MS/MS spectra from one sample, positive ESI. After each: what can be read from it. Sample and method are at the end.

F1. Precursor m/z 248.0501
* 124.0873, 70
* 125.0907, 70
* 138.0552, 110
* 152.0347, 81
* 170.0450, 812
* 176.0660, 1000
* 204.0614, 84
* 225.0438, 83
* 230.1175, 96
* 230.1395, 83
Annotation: No annotation. Elutes at 13.9 min.

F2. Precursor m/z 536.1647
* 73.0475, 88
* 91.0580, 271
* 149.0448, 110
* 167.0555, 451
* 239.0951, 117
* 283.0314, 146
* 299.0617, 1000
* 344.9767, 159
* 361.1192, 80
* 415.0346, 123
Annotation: Likely siloxane background ion. Estimated probability 0.95. Elutes at 14.1 min.

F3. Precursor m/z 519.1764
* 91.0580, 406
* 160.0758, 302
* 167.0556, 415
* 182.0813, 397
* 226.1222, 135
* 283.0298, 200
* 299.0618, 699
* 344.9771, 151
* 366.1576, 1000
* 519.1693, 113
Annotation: No annotation. Elutes at 13.8 min.

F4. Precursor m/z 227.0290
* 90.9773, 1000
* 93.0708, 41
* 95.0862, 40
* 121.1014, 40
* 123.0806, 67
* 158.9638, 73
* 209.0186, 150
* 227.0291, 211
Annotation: Neutral losses: H2O to 209.0186. Tentative formulas, best first: C10H12O2PS+ 0.24. Elutes at 13.8 min.

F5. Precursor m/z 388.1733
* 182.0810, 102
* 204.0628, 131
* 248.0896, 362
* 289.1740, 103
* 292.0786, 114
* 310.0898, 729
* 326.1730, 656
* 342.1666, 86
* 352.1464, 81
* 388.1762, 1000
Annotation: Unknown. Elutes at 13.6 min.

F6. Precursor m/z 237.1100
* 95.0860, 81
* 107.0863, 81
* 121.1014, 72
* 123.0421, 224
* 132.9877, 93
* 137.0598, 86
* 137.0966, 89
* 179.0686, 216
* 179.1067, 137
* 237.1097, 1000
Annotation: Likely formula C11H18O4 ([M+Na]+, ion C11H18NaO4+). Estimated probability 0.76. Elutes at 13.8 min.
Assigned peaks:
  95.0860 C7H11+
  107.0863 C8H11+
  121.1014 C9H13+
  123.0421 C5H8NaO2+
  137.0598 C8H9O2+
  137.0966 C9H13O+
  179.0686 C8H12NaO3+
  179.1067 C11H15O2+
  237.1097 C11H18NaO4+ (precursor)

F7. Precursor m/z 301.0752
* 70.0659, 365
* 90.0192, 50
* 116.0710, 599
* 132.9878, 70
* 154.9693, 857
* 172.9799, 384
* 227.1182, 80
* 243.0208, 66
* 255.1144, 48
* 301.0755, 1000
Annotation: Ion formula probably C14H13N4O2S+. This scan alone may not settle the call. Elutes at 13.6 min.

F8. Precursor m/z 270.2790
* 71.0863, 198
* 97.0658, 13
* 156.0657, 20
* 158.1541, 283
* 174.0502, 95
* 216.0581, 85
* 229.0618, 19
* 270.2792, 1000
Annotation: Likely formula C17H35NO ([M+H]+, ion C17H36NO+). Estimated probability 0.72. Elutes at 14.0 min.
Assigned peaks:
  71.0863 C5H11+
  97.0658 C6H9O+
  158.1541 C9H20NO+
  270.2792 C17H36NO+ (precursor)

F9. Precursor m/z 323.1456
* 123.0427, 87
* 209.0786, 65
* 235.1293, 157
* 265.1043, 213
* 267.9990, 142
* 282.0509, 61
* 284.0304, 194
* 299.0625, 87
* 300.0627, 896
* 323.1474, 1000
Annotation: Ion formula probably C15H24NaO6+. This scan alone may not settle the call. Elutes at 13.8 min.

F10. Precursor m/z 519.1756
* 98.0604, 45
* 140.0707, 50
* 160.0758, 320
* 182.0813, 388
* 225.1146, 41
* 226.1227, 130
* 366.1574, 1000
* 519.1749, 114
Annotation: Tentative formulas, best first: C28H27N2O8+ 0.56. The first would be C28H26N2O8 as [M+H]+. Under C28H27N2O8+: fragment formulas: 226.1227 C15H16NO+, 182.0813 C9H12NO3+, 160.0758 C10H10NO+, 140.0707 C7H10NO2+, 98.0604 C5H8NO+. Elutes at 14.3 min.

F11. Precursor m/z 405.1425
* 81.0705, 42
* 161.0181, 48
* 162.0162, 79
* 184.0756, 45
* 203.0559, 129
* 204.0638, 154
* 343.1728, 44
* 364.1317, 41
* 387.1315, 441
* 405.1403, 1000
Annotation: Small ions: 81.0705 C6H9+. Tentative formulas, best first: C21H22N2NaO5+ 0.19. Elutes at 14.1 min.

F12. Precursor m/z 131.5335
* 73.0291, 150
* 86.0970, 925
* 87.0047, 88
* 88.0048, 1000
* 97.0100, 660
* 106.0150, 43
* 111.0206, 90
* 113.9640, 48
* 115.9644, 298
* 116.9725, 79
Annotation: No confident match or formula. Elutes at 13.8 min.

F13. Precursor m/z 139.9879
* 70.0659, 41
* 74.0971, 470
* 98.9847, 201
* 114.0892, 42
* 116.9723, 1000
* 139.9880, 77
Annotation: Likely inorganic or metal-containing ion. This scan alone may not settle the call. Estimated probability 0.78. Elutes at 13.7 min.

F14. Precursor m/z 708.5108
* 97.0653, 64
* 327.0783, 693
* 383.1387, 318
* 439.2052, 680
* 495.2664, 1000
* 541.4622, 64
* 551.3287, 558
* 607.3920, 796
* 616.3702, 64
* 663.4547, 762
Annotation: Neutral losses: C2H7N to 663.4547. Small ions: 97.0653 C6H9O+. Elutes at 14.2 min.

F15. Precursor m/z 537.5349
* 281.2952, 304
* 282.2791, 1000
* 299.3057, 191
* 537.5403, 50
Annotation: [M+H]+ of C34H68N2O2; probably N-[2-(hexadecanoylamino)ethyl]hexadecanamide, CCCCCCCCCCCCCCCC(=O)NCCNC(=O)CCCCCCCCCCCCCCC or a near isomer. Likely class: Fatty Acyls. Estimated probability 0.73. Elutes at 14.2 min.
Assigned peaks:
  281.2952 C18H37N2+
  282.2791 C18H36NO+
  299.3057 C18H39N2O+
  537.5403 C34H69N2O2+ (precursor)
Candidates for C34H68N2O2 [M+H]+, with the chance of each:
  N-[2-(hexadecanoylamino)ethyl]hexadecanamide, CCCCCCCCCCCCCCCC(=O)NCCNC(=O)CCCCCCCCCCCCCCC, p=73%
  2-hexyl-N-[2-(2-hexyldecanoylamino)ethyl]decanamide, CCCCCCCCC(CCCCCC)C(=O)NCCNC(=O)C(CCCCCC)CCCCCCCC, p=4%
  none of these, p=23%

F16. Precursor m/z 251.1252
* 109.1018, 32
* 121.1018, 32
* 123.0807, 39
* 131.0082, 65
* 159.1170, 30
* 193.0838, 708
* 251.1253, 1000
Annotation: Likely formula C12H20O4 ([M+Na]+, ion C12H20NaO4+). Estimated probability 0.71. Elutes at 14.0 min.
Assigned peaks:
  109.1018 C8H13+
  121.1018 C9H13+
  123.0807 C8H11O+
  159.1170 C12H15+
  193.0838 C9H14NaO3+
  251.1253 C12H20NaO4+ (precursor)

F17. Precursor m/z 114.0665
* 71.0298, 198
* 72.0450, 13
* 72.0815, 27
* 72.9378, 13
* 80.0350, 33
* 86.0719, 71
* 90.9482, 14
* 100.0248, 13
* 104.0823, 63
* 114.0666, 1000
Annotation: Ion formula probably C4H8N3O+. This spectrum alone may not be enough to confirm it. Elutes at 13.9 min.

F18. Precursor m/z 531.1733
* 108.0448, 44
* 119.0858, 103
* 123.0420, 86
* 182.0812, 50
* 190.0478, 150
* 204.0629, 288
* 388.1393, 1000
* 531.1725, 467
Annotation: Small ions: 119.0858 C9H11+. Tentative formulas, best first: C27H28N2NaO8+ 0.30. Elutes at 14.1 min.

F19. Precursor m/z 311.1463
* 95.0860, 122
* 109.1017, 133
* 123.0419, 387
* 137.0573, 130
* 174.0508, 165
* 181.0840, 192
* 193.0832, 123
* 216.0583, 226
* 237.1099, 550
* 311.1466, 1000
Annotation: Ion formula probably C14H24NaO6+. Estimated probability 0.83. Elutes at 13.7 min.
Assigned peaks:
  95.0860 C7H11+
  109.1017 C8H13+
  123.0419 C5H8NaO2+
  137.0573 C6H10NaO2+
  181.0840 C8H14NaO3+
  193.0832 C9H14NaO3+
  237.1099 C11H18NaO4+
  311.1466 C14H24NaO6+ (precursor)

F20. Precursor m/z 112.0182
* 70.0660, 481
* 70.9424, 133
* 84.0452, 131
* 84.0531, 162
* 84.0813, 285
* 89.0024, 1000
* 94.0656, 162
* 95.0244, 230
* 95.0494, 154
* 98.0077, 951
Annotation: Unassigned. Elutes at 13.6 min.

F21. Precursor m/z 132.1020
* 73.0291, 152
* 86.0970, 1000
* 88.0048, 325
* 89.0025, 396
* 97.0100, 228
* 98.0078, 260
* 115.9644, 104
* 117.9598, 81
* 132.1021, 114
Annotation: Likely formula C6H13NO2 ([M+H]+, ion C6H14NO2+). Elutes at 13.7 min.

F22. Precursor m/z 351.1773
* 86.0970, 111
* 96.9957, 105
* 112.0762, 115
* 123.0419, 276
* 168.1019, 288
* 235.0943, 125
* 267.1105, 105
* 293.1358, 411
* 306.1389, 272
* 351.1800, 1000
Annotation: Small ions: 112.0762 C6H10NO+, 86.0970 C5H12N+. Commonly read as 86.0970 (leucine or isoleucine immonium), though other structures fit. Elutes at 13.7 min.

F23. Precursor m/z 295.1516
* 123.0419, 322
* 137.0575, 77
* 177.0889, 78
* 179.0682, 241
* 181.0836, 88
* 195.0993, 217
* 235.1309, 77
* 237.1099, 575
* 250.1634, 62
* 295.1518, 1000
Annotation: Likely formula C14H24O5 ([M+Na]+, ion C14H24NaO5+). Estimated probability 0.73. Elutes at 13.7 min.
Assigned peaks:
  123.0419 C5H8NaO2+
  137.0575 C6H10NaO2+
  177.0889 C9H14NaO2+
  179.0682 C8H12NaO3+
  181.0836 C8H14NaO3+
  195.0993 C9H16NaO3+
  235.1309 C12H20NaO3+
  237.1099 C11H18NaO4+
  295.1518 C14H24NaO5+ (precursor)

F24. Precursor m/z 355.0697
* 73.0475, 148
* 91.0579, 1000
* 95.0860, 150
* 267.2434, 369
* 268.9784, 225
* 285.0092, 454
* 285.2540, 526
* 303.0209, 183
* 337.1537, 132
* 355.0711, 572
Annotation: Small ions: 95.0860 C7H11+. Elutes at 13.9 min.

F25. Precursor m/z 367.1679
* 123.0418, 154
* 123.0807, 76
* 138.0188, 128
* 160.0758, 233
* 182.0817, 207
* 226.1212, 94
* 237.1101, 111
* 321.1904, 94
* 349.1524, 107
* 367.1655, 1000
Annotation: Small ions: 123.0807 C8H11O+. Elutes at 13.8 min.

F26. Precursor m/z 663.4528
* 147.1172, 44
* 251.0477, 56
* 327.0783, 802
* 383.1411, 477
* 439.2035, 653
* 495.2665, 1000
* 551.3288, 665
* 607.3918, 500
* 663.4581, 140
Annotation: Neutral losses: C4H8 to 607.3918. Tentative formulas, best first: C42H64O4P+ 0.47. Elutes at 13.9 min.

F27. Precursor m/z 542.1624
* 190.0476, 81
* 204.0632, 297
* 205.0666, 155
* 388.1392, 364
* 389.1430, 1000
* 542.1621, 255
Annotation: Tentative formulas, best first: C23H32N3O8S2+ 0.09. Elutes at 13.8 min.

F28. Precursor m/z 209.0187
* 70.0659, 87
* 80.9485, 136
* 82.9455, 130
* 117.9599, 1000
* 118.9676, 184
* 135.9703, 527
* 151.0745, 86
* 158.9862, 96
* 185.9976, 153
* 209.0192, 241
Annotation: No annotation. Elutes at 13.8 min.

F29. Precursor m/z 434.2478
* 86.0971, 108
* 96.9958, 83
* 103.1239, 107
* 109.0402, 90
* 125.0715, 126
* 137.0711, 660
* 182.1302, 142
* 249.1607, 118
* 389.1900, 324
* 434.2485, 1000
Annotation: Neutral losses: C2H7N to 389.1900. Small ions: 137.0711 C7H9N2O+, 125.0715 C6H9N2O+, 109.0402 C5H5N2O+, 86.0971 C5H12N+. Commonly read as 86.0971 (leucine or isoleucine immonium), though other structures fit. Elutes at 13.7 min.

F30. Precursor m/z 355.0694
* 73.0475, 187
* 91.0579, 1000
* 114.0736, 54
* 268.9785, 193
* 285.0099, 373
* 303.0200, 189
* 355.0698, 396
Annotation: Likely siloxane background ion. Estimated probability 0.95. Elutes at 14.3 min.

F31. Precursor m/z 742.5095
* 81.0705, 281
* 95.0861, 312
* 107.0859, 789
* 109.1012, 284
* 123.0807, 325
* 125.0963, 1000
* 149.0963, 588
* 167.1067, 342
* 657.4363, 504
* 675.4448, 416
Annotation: [M+NH4]+ of C40H68O11; best candidate, uncertain: Nigericin, COC1CC(CC2CCC(C)C(C(C)C(=O)O)O2)OC2(OC(C)(C3CCC(C)(C4OC(C5OC(O)(CO)C(C)CC5C)CC4C)O3)CC2C)C1C. Estimated probability 0.52. Elutes at 13.7 min.
Assigned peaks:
  81.0705 C6H9+
  95.0861 C7H11+
  107.0859 C8H11+
  109.1012 C8H13+
  123.0807 C8H11O+
  125.0963 C8H13O+
  149.0963 C10H13O+
  167.1067 C10H15O2+
  657.4363 C39H61O8+
Candidates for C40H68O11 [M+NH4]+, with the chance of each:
  Nigericin, COC1CC(CC2CCC(C)C(C(C)C(=O)O)O2)OC2(OC(C)(C3CCC(C)(C4OC(C5OC(O)(CO)C(C)CC5C)CC4C)O3)CC2C)C1C, p=52%
  Abierixin, COC1CC(CC(O)CCC(C)C=C(C)C(=O)O)OC2(OC(C)(C3CCC(C)(C4OC(C5OC(O)(CO)C(C)CC5C)CC4C)O3)CC2C)C1C, p=12%
  CC1CC(C)C(O)(CO)OC1C1CC(C)C(C2(C)CCC(C3(C)CC(C)C4(OC(CC5CCC(C)C(C(C)C(=O)O)O5)CC(CO)C4C)O3)O2)O1, p=4%
  none of these, p=32%

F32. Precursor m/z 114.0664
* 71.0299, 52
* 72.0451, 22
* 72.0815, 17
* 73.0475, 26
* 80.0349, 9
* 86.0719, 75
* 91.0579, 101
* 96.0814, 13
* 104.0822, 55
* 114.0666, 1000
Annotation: Composition C4H8N3O+; not identified further. Elutes at 14.3 min.

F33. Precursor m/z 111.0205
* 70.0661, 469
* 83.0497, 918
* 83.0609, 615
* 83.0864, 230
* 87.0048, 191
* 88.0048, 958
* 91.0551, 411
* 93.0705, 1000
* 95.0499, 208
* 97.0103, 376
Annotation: Unknown. Elutes at 14.1 min.

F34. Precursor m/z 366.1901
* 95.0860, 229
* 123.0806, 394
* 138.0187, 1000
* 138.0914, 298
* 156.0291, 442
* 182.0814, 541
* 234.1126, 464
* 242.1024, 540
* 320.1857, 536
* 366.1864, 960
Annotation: Neutral losses: CH2O2 to 320.1857. Tentative formulas, best first: C19H28NO6+ 0.86. The first would be C19H27NO6 as [M+H]+. Under C19H28NO6+: fragments: 320.1857 C18H26NO4+, 242.1024 C11H16NO5+, 234.1126 C13H16NO3+, 182.0814 C9H12NO3+, 156.0291 C6H6NO4+, 138.0914 C8H12NO+, 138.0187 C6H4NO3+, 123.0806 C8H11O+, 95.0860 C7H11+. Elutes at 14.2 min.

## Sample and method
Species: Streptomyces cattleya
Acquired on: Q Exactive
Medium: R5A
Genotype: wild type
Extract: PBS
Project: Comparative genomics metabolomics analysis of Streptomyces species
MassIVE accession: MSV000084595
